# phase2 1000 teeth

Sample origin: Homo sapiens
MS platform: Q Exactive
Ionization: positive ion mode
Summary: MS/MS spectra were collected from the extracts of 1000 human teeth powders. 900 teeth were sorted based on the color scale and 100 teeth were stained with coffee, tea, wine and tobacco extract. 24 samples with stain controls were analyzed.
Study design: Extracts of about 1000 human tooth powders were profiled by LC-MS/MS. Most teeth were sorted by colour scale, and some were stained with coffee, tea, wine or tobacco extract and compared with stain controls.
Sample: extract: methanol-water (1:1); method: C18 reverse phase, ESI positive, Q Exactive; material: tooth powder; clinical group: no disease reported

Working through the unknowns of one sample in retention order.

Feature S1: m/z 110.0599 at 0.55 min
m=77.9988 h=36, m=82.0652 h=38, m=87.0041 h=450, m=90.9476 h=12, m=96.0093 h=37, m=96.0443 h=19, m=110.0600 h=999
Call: Tentative composition C6H8NO+.

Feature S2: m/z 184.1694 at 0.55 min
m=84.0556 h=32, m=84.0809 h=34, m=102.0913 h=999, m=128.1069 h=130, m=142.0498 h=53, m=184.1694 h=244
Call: C11H22NO+; most likely C11H21NO as [M+H]+. No structure assigned.
Peak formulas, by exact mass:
- 102.0913: C5H12NO+
- 128.1069: C7H14NO+
- 184.1694: C11H22NO+ (precursor)

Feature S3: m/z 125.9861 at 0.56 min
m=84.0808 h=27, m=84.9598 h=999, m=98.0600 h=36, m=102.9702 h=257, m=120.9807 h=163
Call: Likely calcium adduct ion: CaC3H4NO2+.

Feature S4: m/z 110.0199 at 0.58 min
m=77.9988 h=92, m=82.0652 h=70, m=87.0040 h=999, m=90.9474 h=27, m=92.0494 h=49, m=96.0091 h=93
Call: Likely magnesium adduct ion: MgC2H4N3O+. A better scan would help confirm this.

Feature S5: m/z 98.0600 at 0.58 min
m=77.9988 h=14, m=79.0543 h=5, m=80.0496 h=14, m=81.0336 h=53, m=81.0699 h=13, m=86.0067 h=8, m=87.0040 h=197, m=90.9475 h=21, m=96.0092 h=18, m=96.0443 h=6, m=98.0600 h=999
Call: The ion is C5H8NO+.

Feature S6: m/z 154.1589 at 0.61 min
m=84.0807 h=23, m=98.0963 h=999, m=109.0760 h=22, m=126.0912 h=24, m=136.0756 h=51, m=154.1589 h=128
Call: C10H20N+; most likely C10H19N as [M+H]+. No structure assigned.
Peak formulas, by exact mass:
- 98.0963: C6H12N+
- 154.1589: C10H20N+ (precursor)

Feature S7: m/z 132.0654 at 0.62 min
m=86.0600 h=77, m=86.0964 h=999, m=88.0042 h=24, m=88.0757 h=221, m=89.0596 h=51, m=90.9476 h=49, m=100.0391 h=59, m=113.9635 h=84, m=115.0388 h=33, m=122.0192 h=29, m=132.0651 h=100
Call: C5H10NO3+; most likely C5H9NO3 as [M+H]+. No structure assigned. Much of the strong signal is not assigned to this ion.

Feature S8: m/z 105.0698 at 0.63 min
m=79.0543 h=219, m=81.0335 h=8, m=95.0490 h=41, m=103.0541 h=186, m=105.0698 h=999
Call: The ion is C8H9+.

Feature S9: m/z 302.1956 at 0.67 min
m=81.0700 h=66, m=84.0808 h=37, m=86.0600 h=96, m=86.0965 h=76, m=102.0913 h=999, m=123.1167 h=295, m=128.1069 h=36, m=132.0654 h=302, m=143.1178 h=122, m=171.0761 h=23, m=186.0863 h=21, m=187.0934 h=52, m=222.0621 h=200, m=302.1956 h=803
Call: Tentatively CC1(C)CC(OC(=O)CCC(=O)O)CC(C)(C)N1CCO (C15H27NO5, [M+H]+).
Candidates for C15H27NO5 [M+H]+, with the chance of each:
- CC1(C)CC(OC(=O)CCC(=O)O)CC(C)(C)N1CCO, p=0.56
- CC1(C)CC(O)CC(C)(C)N1CCOC(=O)CCC(=O)O, p=0.07
- CCON1C(C)(C)CC(OC(=O)CCC(=O)O)CC1(C)C, p=0.03
- not listed, p=0.34
Peak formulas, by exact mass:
- 81.0700: C6H9+
- 86.0600: C4H8NO+
- 86.0965: C5H12N+
- 102.0913: C5H12NO+
- 123.1167: C9H15+
- 132.0654: C5H10NO3+
- 302.1956: C15H28NO5+ (precursor)

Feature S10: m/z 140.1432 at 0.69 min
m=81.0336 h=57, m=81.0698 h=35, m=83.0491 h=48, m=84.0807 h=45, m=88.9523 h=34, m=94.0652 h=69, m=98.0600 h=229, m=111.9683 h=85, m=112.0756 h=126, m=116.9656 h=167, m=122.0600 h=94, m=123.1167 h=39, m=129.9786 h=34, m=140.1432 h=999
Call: Tentative composition C9H18N+. This spectrum alone may not be enough to confirm it.

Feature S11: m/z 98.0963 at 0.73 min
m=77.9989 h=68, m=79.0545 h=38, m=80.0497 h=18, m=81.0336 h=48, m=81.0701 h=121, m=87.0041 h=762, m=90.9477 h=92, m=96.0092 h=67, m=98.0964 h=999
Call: Tentative composition C6H12N+.

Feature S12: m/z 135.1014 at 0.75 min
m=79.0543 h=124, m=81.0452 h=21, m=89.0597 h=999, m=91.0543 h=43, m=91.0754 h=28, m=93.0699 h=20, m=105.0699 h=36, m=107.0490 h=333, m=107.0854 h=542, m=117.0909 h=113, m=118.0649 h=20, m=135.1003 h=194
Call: Losses from the precursor: H2O to 117.0909, C2H6O to 89.0597. Low-mass fragments fit 117.0909 C6H13O2+, 89.0597 C4H9O2+. Commonly read as 89.0597 (polyethylene glycol unit), though other structures fit.

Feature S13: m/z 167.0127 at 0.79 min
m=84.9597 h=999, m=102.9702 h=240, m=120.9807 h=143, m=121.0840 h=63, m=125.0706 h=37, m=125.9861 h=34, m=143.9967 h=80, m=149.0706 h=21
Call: Reads as inorganic or metal-containing ion.

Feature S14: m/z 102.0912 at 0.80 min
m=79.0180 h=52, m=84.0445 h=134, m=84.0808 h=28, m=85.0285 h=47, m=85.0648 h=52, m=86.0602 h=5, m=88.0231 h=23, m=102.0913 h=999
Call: The ion is C5H12NO+.

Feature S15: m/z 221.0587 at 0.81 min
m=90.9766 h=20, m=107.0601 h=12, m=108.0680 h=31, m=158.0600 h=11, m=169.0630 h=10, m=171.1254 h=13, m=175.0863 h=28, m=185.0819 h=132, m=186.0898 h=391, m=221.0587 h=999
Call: C10H10ClN4+; most likely C10H9ClN4 as [M+H]+. No structure assigned.
Candidates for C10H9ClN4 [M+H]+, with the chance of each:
- 4-N-(6-chloropyridazin-3-yl)benzene-1,4-diamine, Nc1ccc(Nc2ccc(Cl)nn2)cc1, p=0.22
- Nc1ccc(Nc2nccc(Cl)n2)cc1 (in silico), p=0.03
- not listed, p=0.75
Peak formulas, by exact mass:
- 185.0819: C10H9N4+
- 186.0898: C10H10N4+•
- 221.0587: C10H10ClN4+ (precursor)

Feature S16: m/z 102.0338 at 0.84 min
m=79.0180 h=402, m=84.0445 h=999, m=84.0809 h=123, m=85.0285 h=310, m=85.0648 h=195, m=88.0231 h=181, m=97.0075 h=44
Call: No annotation.

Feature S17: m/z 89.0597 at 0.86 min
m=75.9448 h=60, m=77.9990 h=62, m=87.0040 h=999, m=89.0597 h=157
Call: The ion is C4H9O2+. A better scan would help confirm this.

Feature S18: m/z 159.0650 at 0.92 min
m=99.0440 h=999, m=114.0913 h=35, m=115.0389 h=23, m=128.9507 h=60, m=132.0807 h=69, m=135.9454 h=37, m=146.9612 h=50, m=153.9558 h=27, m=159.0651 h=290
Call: Tentative composition C7H11O4+.
Peak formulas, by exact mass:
- 99.0440: C5H7O2+
- 159.0651: C7H11O4+ (precursor)

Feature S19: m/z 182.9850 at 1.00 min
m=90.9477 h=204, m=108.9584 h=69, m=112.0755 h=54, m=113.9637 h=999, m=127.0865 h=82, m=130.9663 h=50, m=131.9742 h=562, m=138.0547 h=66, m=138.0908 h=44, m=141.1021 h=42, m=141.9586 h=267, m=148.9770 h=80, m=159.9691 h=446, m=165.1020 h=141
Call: Likely iron adduct ion: FeC5H7N2O2+.

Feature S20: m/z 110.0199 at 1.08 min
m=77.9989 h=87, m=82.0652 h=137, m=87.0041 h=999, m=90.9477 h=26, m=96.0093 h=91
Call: Likely magnesium adduct ion: MgC2H4N3O+. A better scan would help confirm this.

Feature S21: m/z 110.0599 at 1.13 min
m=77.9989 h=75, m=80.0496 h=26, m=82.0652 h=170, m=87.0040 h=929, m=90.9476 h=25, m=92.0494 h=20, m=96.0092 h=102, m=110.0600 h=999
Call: Tentative composition C6H8NO+.

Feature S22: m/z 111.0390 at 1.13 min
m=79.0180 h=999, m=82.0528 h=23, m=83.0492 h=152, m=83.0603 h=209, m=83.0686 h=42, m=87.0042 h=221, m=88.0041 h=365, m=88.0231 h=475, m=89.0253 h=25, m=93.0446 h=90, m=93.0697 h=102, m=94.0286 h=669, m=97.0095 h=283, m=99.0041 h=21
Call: No annotation.

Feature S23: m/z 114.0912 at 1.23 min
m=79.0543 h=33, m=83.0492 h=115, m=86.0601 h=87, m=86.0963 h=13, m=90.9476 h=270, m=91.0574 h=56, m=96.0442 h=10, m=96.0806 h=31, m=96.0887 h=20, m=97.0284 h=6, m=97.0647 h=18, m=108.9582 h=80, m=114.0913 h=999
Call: The ion is C6H12NO+.

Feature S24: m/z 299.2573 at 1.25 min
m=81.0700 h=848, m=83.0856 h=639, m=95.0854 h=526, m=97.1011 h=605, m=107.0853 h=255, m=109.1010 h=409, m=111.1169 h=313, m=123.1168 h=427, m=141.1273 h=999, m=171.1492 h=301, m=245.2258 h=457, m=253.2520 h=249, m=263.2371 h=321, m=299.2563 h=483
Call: Losses from the precursor: 2 H2O to 263.2371, CH2O2 to 253.2520, 3 H2O to 245.2258. Low-mass fragments fit 141.1273 C9H17O+, 123.1168 C9H15+, 111.1169 C8H15+, 109.1010 C8H13+, 97.1011 C7H13+, 95.0854 C7H11+, 83.0856 C6H11+, 81.0700 C6H9+.

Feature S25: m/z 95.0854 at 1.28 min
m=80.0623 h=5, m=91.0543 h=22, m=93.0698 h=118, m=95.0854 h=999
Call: The ion is C7H11+.

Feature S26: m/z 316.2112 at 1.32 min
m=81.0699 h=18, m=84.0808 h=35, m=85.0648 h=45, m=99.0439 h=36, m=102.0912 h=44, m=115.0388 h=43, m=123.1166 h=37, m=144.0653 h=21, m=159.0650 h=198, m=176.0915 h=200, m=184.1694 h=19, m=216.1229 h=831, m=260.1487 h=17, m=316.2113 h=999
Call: Tentatively COC(=O)CCC(=O)OCCN1C(C)(C)CC(O)CC1(C)C (C16H29NO5, [M+H]+).
Candidates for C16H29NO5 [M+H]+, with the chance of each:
- COC(=O)CCC(=O)OCCN1C(C)(C)CC(O)CC1(C)C, p=0.66
- C=C(CC(=O)OC)OOCCN1C(C)(C)CC(O)CC1(C)C, p=0.06
- COC(=O)CCC(=O)OCCN1C(C)(C)CCC(O)C1(C)C, p=0.03
- not listed, p=0.25
Peak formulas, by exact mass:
- 84.0808: C5H10N+
- 85.0648: C5H9O+
- 99.0439: C5H7O2+
- 102.0912: C5H12NO+
- 115.0388: C5H7O3+
- 123.1166: C9H15+
- 159.0650: C7H11O4+
- 176.0915: C7H14NO4+
- 216.1229: C10H18NO4+
- 316.2113: C16H30NO5+ (precursor)

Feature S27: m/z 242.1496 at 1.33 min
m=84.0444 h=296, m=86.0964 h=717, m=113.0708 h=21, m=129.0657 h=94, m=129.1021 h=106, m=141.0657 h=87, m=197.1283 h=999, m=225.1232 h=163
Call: [M+H]+ of C11H19N3O3; a weak lead is CC(C)CC1NC(=O)C(CCC(N)=O)NC1=O or something close to it.
Candidates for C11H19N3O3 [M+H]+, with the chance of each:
- CC(C)CC1NC(=O)C(CCC(N)=O)NC1=O, p=0.63
- 3-(5-butan-2-yl-3,6-dioxopiperazin-2-yl)propanamide, CCC(C)C1NC(=O)C(CCC(N)=O)NC1=O (in silico), p=0.03
- not listed, p=0.34
Peak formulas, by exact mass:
- 84.0444: C4H6NO+
- 86.0964: C5H12N+
- 129.0657: C5H9N2O2+
- 129.1021: C6H13N2O+
- 141.0657: C6H9N2O2+
- 197.1283: C10H17N2O2+
- 225.1232: C11H17N2O3+

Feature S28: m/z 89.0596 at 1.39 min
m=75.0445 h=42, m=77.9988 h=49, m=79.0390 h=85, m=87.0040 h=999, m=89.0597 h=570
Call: The ion is C4H9O2+. A better scan would help confirm this.

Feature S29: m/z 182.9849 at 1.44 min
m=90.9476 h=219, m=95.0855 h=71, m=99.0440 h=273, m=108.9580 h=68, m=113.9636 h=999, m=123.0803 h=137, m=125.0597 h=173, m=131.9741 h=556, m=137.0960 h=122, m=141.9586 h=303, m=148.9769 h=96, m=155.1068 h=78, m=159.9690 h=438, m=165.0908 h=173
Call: Likely iron adduct ion: FeC5H7N2O2+. A better scan would help confirm this.
